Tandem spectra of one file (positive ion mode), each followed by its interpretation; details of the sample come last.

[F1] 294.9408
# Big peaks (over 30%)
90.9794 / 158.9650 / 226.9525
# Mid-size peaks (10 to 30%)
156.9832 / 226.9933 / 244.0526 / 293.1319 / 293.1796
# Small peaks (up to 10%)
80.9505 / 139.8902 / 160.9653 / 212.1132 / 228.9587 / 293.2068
Reads as inorganic or metal-containing ion. Confidence 0.80. Elutes at 9.1 min.

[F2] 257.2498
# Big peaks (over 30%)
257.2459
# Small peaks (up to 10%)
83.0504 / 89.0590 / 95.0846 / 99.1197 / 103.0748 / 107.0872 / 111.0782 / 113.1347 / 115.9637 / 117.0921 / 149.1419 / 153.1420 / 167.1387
Tentative composition C16H33O2+. Elutes at 7.7 min.

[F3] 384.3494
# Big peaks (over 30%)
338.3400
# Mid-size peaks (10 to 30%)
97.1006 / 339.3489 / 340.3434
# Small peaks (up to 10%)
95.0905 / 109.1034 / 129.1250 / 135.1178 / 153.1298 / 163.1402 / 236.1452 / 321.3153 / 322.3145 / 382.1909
C23H46NO3+; most likely C23H45NO3 as [M+H]+. No structure assigned. Confidence 0.80. Elutes at 7.8 min.
Chance of each structure for C23H45NO3 [M+H]+: 5-(octadecylamino)-5-oxopentanoic acid, CCCCCCCCCCCCCCCCCCNC(=O)CCCC(=O)O (0.15); something else (0.85)
Peak formulas, by exact mass: m/z 97.1006 C7H13+; m/z 135.1178 C10H15+; m/z 321.3153 C22H41O+ (loss of CH5NO2); m/z 338.3400 C22H44NO+ (loss of CH2O2)

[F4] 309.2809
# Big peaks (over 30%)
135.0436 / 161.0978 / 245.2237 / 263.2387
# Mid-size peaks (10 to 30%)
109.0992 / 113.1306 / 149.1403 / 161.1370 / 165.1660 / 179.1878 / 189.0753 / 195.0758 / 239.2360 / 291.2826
Tentative composition C20H37O2+. Much of the strong signal is not assigned to this ion. Elutes at 7.4 min.

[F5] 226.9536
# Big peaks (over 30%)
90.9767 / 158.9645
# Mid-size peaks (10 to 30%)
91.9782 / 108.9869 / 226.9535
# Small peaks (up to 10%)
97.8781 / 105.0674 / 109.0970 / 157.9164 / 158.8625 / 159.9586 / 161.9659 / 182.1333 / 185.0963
Reads as inorganic or metal-containing ion. Confidence 0.80. Elutes at 8.9 min.

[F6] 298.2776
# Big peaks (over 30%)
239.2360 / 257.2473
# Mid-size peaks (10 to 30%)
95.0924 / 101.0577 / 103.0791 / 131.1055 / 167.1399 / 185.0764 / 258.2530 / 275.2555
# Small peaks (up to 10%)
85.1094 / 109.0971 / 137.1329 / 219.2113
Tentative composition C18H36NO2+. Confidence 0.85. Elutes at 7.7 min.
Peak formulas, by exact mass: m/z 131.1055 C7H15O2+; m/z 137.1329 C10H17+; m/z 219.2113 C16H27+ (loss of C2H9NO2); m/z 239.2360 C16H31O+ (loss of C2H5NO); m/z 257.2473 C16H33O2+ (loss of C2H3N)

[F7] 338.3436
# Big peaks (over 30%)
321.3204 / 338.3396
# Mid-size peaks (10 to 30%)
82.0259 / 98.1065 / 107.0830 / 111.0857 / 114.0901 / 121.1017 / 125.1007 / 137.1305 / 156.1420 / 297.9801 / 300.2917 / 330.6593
Tentative composition C22H44NO+. This scan alone may not settle the call. Much of the strong signal is not assigned to this ion. Elutes at 8.5 min.

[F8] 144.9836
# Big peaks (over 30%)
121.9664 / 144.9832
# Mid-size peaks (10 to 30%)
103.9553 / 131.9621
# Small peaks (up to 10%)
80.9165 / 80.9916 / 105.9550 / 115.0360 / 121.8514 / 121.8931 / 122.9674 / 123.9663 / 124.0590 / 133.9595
Reads as inorganic or metal-containing ion. This scan alone may not settle the call. Confidence 0.71. Elutes at 9.3 min.

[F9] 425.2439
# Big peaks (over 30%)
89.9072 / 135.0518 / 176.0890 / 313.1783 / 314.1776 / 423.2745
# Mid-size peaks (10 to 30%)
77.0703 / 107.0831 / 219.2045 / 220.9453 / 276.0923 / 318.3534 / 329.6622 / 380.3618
No confident match or formula. Elutes at 7.4 min.

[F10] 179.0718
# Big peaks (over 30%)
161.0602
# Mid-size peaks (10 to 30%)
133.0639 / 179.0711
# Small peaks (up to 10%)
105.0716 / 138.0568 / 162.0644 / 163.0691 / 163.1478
Tentatively 4-Methoxycinnamic acid, COc1ccc(C=CC(=O)O)cc1 (C10H10O3, [M+H]+). Confidence 0.68. Elutes at 7.4 min.
Chance of each structure for C10H10O3 [M+H]+: 4-Methoxycinnamic acid, COc1ccc(C=CC(=O)O)cc1 (0.68); something else (0.32)
Peak formulas, by exact mass: m/z 133.0639 C9H9O+ (loss of CH2O2); m/z 161.0602 C10H9O2+ (loss of H2O); m/z 179.0711 C10H11O3+ precursor

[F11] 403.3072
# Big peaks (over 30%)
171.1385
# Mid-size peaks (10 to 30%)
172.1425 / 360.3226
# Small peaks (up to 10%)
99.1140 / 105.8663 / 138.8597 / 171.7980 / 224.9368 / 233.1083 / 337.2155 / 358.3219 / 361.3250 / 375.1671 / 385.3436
Tentatively Triethylene glycol bis(2-ethylhexanoate), CCCCC(CC)C(=O)OCCOCCOCCOC(=O)C(CC)CCCC or a related isomer (C22H42O6, [M+H]+). Confidence 0.57. Elutes at 7.5 min.
Chance of each structure for C22H42O6 [M+H]+: Triethylene glycol bis(2-ethylhexanoate), CCCCC(CC)C(=O)OCCOCCOCCOC(=O)C(CC)CCCC (0.13); something else (0.87)
Peak formulas, by exact mass: m/z 171.1385 C10H19O2+

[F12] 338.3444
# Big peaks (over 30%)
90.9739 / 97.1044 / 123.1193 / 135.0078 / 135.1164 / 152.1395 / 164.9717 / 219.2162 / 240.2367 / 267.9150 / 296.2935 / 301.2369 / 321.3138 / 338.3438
C22H44NO+; most likely C22H43NO as [M+H]+. No structure assigned. Much of the strong signal is not assigned to this ion. Elutes at 9.4 min.

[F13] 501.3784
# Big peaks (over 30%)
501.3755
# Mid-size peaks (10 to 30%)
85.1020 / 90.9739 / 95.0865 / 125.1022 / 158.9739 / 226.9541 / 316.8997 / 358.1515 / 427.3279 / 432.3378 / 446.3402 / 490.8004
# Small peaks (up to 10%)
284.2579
Tentative composition C26H54NaO7+. This ion alone may not settle the call. Elutes at 7.5 min.

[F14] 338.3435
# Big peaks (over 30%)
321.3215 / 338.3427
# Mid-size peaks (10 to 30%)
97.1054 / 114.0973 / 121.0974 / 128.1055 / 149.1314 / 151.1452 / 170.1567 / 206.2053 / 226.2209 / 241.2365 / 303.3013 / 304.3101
Tentative composition C22H44NO+. This scan alone may not settle the call. Much of the strong signal is not assigned to this ion. Elutes at 7.8 min.

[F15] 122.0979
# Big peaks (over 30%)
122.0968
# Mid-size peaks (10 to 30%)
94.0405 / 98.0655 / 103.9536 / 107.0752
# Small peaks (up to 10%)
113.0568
Tentative composition C8H12N+. This scan alone may not settle the call. Elutes at 8.8 min.

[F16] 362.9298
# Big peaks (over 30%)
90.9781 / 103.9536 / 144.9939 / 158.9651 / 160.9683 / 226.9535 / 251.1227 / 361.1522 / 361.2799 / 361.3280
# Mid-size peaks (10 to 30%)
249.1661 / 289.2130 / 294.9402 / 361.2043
Reads as inorganic or metal-containing ion. This scan alone may not settle the call. Confidence 0.76. Elutes at 8.6 min.

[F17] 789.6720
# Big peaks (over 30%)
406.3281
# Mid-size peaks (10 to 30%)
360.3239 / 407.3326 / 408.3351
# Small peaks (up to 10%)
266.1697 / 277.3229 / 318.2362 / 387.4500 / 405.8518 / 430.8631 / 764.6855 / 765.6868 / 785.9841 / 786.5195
Tentative composition C46H90N2NaO6+. Confidence 0.51. Elutes at 7.8 min.
Peak formulas, by exact mass: m/z 406.3281 C23H45NNaO3+

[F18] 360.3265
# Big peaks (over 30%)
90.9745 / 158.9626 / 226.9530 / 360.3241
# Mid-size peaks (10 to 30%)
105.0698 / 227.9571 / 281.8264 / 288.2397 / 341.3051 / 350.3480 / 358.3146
Tentative composition C22H43NNaO+. This ion alone may not settle the call. Elutes at 8.7 min.

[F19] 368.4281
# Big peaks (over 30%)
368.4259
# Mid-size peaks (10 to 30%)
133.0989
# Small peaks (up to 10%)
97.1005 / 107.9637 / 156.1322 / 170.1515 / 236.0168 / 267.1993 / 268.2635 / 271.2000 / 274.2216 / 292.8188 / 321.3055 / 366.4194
Tentative composition C25H54N+. Elutes at 8.2 min.

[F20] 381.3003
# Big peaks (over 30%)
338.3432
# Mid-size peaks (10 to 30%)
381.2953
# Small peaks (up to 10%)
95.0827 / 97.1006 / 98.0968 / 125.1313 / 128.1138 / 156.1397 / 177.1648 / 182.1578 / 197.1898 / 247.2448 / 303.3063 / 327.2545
Tentative composition C21H42NaO4+. This ion alone may not settle the call. Much of the strong signal is not assigned to this ion. Elutes at 8.0 min.

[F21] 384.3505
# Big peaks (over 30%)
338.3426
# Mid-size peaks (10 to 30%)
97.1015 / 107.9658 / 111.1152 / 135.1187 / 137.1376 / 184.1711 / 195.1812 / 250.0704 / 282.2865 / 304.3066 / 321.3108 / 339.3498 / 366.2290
Composition C23H46NO3+; not identified further. Elutes at 9.0 min.

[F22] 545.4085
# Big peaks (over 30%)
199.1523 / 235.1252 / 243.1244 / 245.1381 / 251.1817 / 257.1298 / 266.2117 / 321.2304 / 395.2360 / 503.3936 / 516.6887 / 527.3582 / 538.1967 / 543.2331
Tentative composition C28H58NaO8+. This ion alone may not settle the call. Elutes at 7.4 min.

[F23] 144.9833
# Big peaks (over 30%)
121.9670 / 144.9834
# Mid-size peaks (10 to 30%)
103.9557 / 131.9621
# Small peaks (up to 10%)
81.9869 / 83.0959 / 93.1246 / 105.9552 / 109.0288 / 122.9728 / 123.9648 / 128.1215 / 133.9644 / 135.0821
Reads as inorganic or metal-containing ion. Confidence 0.80. Elutes at 8.8 min.

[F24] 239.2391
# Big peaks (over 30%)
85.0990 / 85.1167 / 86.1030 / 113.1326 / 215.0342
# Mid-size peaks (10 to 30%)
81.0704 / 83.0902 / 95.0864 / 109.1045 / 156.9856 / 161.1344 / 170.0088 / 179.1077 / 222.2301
Composition C16H31O+; not identified further. This scan alone may not settle the call. Much of the strong signal is not assigned to this ion. Elutes at 7.8 min.

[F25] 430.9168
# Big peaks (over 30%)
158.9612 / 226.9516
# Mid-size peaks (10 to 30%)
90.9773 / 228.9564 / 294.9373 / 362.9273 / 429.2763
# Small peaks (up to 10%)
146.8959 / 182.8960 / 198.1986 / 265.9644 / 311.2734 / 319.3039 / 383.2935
Reads as inorganic or metal-containing ion. Confidence 0.80. Elutes at 8.9 min.

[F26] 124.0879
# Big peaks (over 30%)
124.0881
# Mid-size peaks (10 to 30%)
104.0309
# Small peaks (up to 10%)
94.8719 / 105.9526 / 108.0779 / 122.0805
Tentative composition C6H10N3+. Elutes at 9.2 min.

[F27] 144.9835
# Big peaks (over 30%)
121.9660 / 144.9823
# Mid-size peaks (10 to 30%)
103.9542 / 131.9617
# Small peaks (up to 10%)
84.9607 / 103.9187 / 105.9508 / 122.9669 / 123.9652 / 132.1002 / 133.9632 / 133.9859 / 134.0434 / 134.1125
Reads as inorganic or metal-containing ion. This scan alone may not settle the call. Confidence 0.52. Elutes at 7.6 min.

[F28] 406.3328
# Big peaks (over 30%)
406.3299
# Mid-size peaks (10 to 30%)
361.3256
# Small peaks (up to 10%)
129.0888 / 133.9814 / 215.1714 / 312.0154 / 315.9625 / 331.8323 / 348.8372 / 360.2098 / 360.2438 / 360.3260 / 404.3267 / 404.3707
Composition C23H45NNaO3+; not identified further. This ion alone may not settle the call. Elutes at 8.4 min.

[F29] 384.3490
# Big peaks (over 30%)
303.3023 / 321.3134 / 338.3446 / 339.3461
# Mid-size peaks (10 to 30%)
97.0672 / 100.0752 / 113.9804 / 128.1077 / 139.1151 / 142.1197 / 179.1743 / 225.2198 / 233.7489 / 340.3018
Tentative composition C23H46NO3+. Much of the strong signal is not assigned to this ion. Elutes at 8.5 min.

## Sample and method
Organism or sample type: Homo sapiens
MS platform: maXis
Clinical group: healthy
Material: hand skin swab
Extract: ethanol-water (1:1)
Method: C18 reverse phase, ESI positive, maXis
Title: Trace detection of skin molecules on objects Volunteers 1-11 MS/MS Data
MassIVE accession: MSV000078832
